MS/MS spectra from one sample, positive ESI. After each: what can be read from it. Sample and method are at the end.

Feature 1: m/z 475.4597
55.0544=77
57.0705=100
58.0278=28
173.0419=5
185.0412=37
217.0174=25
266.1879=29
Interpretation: Tentative composition C29H60N2NaO+. This ion alone may not settle the call. (p = 0.86). It comes off at 11.7 min.
Assigned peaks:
  m/z 55.0544 C4H7+
  m/z 57.0705 C4H9+
  m/z 58.0278 C2H4NO+

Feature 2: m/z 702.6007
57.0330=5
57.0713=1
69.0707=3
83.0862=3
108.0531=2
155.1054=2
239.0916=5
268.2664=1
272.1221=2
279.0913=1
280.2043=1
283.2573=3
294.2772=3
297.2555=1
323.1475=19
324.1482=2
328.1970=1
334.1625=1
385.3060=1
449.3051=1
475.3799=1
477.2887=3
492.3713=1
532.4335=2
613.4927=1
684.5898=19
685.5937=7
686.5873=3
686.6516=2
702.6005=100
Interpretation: Tentative composition C44H80NO5+. It comes off at 11.6 min.

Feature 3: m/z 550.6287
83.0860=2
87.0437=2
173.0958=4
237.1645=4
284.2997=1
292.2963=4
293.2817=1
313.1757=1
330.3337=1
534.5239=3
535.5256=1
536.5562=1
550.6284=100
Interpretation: Tentative composition C38H80N+. It comes off at 11.6 min.

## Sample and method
Organism or sample type: Tunicata
Instrument: 6545 Q-TOF LC/MS
Preparation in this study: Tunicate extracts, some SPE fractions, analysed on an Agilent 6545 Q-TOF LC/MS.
Material: tunicate
Method: Agilent 6545 Q-TOF LC/MS
Dataset: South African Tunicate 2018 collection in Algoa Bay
